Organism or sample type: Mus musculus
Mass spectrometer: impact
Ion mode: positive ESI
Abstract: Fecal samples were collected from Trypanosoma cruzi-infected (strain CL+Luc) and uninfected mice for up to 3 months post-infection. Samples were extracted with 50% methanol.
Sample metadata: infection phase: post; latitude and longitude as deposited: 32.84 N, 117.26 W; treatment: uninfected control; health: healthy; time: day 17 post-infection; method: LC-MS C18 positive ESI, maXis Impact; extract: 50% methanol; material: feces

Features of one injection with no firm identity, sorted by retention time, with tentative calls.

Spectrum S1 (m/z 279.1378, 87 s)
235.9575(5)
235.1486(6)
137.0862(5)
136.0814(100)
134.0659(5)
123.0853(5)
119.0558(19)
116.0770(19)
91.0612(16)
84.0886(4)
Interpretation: Tentative composition C14H19N2O4+. A better scan would help confirm this. Some main peaks are unassigned, so the spectrum may be mixed.

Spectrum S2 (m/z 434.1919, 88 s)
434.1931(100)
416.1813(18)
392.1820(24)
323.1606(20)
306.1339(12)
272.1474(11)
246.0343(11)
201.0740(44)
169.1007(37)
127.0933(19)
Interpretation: Ion C17H32N5O4S2+, likely [M+H]+ of C17H31N5O4S2; structure open. A better scan would help confirm this.
Fragment ions: 434.1931 = C17H32N5O4S2+ precursor | 416.1813 = C17H30N5O3S2+ (H2O lost) | 392.1820 = C15H30N5O3S2+ (C2H2O lost) | 323.1606 = C12H27N4O2S2+ | 306.1339 = C12H24N3O2S2+ | 201.0740 = C13H13S+ | 169.1007 = C13H13+

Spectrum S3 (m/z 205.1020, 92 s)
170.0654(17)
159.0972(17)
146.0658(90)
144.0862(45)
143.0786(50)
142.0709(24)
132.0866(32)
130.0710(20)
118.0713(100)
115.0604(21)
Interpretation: Precursor loses H2O + NH3 to 170.0654, CH2O2 to 159.0972, C2H5NO2 to 130.0710.

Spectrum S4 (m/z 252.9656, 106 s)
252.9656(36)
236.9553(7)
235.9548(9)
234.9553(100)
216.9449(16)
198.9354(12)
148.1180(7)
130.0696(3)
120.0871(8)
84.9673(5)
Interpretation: Likely inorganic or metal-containing ion.

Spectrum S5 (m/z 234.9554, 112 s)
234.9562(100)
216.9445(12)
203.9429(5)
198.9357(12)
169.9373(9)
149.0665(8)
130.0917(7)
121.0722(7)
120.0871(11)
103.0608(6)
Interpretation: Likely inorganic or metal-containing ion.

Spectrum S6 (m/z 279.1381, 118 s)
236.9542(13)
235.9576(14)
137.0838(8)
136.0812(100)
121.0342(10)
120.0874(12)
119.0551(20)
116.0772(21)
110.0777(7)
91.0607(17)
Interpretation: Tentative composition C14H19N2O4+. A better scan would help confirm this. Some main peaks are unassigned, so the spectrum may be mixed.

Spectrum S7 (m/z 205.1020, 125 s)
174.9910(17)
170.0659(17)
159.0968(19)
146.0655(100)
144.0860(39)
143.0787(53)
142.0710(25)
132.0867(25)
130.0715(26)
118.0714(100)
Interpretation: Precursor loses H2O + NH3 to 170.0659, CH2O2 to 159.0968.

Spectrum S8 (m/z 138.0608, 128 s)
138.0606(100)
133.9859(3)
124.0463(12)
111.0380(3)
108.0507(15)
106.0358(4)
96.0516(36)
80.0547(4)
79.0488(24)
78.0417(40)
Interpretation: Precursor loses CH2O to 108.0507, CH4O to 106.0358.

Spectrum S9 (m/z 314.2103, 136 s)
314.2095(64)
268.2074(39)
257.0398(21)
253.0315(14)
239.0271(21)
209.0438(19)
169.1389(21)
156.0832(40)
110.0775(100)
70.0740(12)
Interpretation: Tentative composition C15H28N3O4+. A better scan would help confirm this. Some main peaks are unassigned, so the spectrum may be mixed.

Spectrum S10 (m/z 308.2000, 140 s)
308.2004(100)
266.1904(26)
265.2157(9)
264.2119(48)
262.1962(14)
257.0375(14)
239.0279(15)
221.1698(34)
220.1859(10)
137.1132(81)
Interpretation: Tentative composition C16H26N3O3+. A better scan would help confirm this. Some main peaks are unassigned, so the spectrum may be mixed.

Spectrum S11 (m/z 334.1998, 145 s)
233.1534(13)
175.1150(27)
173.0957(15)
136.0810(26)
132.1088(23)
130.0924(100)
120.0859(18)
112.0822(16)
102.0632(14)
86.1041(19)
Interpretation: Formula candidates: C16H33NO2PS+ 0.10.

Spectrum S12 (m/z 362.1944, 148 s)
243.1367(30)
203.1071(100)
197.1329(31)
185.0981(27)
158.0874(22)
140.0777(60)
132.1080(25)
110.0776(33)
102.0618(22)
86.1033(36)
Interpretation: Ion C15H28N3O7+, likely [M+H]+ of C15H27N3O7; structure open.

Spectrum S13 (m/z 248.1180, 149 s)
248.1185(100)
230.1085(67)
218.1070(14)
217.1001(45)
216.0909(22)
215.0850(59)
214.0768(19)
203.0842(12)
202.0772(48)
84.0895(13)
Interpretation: Precursor loses H2O to 230.1085, CH2O to 218.1070, C2H6O to 202.0772.

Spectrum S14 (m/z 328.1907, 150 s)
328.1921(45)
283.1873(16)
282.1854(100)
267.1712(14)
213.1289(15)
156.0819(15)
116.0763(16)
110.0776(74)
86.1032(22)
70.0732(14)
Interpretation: Tentative composition C15H26N3O5+. A better scan would help confirm this.
Fragment ions: 328.1921 = C15H26N3O5+ precursor | 282.1854 = C14H24N3O3+ (CH2O2 lost) | 267.1712 = C14H23N2O3+ (CH3NO2 lost) | 156.0819 = C11H10N+

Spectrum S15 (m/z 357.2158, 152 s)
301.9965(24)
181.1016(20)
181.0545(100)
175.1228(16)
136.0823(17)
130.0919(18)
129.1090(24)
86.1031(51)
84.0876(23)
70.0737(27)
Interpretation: No annotation.

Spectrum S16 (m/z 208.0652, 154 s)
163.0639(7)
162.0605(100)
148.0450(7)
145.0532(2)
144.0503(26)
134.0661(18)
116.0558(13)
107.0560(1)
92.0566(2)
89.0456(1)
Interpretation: Ion C7H14NO4S+, likely [M+H]+ of C7H13NO4S; structure open. A better scan would help confirm this.
Fragment ions: 162.0605 = C6H12NO2S+ (CH2O2 lost) | 148.0450 = C5H10NO2S+ (C2H4O2 lost)

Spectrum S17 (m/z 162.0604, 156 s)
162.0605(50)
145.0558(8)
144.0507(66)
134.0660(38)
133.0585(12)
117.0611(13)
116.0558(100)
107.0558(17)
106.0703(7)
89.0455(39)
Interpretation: Tentative composition C6H12NO2S+. A better scan would help confirm this.

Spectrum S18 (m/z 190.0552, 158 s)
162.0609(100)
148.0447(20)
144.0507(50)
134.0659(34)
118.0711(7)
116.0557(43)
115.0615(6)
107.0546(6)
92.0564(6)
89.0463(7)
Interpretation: Likely metal adduct ion.

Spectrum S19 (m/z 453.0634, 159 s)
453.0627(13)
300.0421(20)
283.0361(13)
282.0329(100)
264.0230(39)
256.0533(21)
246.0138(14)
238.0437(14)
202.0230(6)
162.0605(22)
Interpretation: Formula candidates: C18H17N2O10S+ 0.08.

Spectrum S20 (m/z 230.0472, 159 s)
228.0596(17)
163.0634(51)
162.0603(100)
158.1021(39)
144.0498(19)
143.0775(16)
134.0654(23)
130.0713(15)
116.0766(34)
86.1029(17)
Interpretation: Tentative composition C7H13NNaO4S+. This ion alone may not settle the call. Some main peaks are unassigned, so the spectrum may be mixed.

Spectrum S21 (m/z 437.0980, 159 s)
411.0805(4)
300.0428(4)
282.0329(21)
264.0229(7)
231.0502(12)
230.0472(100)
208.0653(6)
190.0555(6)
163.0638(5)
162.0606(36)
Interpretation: Tentative composition C20H18N2NaO8+.
Fragment ions: 230.0472 = C12H8NO4+

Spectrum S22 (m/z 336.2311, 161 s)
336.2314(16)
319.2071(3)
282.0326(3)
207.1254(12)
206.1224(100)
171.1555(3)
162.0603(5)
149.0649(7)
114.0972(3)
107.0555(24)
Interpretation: Tentative composition C18H30N3O3+. A better scan would help confirm this. Some main peaks are unassigned, so the spectrum may be mixed.

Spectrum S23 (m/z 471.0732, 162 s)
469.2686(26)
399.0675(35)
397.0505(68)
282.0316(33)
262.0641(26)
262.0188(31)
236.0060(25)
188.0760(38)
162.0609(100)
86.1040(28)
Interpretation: Likely metal adduct ion.

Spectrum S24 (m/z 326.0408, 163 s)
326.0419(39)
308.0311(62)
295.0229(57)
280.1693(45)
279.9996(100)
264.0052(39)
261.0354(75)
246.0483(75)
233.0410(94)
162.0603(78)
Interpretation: Ion formula C11H12N5O3S2+; adduct and structure open.

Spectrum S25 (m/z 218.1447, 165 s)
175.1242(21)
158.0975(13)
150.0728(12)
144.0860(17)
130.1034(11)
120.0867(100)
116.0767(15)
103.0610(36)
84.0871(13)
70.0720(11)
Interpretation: Not annotated.

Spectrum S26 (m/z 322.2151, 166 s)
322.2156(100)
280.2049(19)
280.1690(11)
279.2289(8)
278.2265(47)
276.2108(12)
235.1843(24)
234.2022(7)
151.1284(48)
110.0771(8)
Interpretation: Precursor loses C2H2O to 280.2049, C3H6 to 280.1690, CO2 to 278.2265, CH2O2 to 276.2108.

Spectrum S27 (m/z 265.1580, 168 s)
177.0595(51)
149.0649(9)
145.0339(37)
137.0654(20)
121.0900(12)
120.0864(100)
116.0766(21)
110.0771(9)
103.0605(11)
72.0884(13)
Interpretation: Ion C14H21N2O3+, likely [M+H]+ of C14H20N2O3; structure open. Some main peaks are unassigned, so the spectrum may be mixed.

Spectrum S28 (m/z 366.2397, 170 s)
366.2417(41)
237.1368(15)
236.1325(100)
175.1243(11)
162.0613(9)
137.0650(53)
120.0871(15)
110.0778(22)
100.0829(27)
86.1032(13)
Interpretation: Ion C19H32N3O4+, likely [M+H]+ of C19H31N3O4; structure open.

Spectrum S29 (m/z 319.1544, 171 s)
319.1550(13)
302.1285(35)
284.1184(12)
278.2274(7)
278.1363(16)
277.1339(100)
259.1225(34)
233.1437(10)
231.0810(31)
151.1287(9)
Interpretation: Tentative composition C14H19N6O3+. A better scan would help confirm this.
Fragment ions: 319.1550 = C14H19N6O3+ precursor | 302.1285 = C14H16N5O3+ (NH3 lost) | 284.1184 = C14H14N5O2+ (H2O + NH3 lost) | 277.1339 = C13H17N4O3+ (CH2N2 lost) | 259.1225 = C13H15N4O2+ (CH4N2O lost)

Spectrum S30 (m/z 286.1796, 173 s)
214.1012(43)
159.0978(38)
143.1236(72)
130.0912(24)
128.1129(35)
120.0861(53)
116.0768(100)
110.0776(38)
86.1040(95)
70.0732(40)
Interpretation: Ion C13H24N3O4+, likely [M+H]+ of C13H23N3O4; structure open. Some main peaks are unassigned, so the spectrum may be mixed.

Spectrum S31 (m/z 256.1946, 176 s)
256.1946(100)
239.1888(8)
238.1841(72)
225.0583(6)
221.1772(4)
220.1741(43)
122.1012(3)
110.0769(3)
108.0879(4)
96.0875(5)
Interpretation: Tentative composition C14H26NO3+. A better scan would help confirm this.

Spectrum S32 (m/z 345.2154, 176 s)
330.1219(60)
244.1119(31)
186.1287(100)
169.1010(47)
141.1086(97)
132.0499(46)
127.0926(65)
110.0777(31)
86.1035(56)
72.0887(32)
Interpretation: Tentative composition C15H29N4O5+. A better scan would help confirm this. Some main peaks are unassigned, so the spectrum may be mixed.

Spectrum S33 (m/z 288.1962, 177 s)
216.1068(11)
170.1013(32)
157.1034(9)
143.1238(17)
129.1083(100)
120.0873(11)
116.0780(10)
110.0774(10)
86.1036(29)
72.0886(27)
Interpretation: Ion C13H26N3O4+, likely [M+H]+ of C13H25N3O4; structure open. Some main peaks are unassigned, so the spectrum may be mixed.

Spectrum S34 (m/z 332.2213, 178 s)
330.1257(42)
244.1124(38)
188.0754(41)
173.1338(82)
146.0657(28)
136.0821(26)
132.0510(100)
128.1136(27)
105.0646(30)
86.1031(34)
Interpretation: Ion C15H30N3O5+, likely [M+H]+ of C15H29N3O5; structure open. Some main peaks are unassigned, so the spectrum may be mixed.
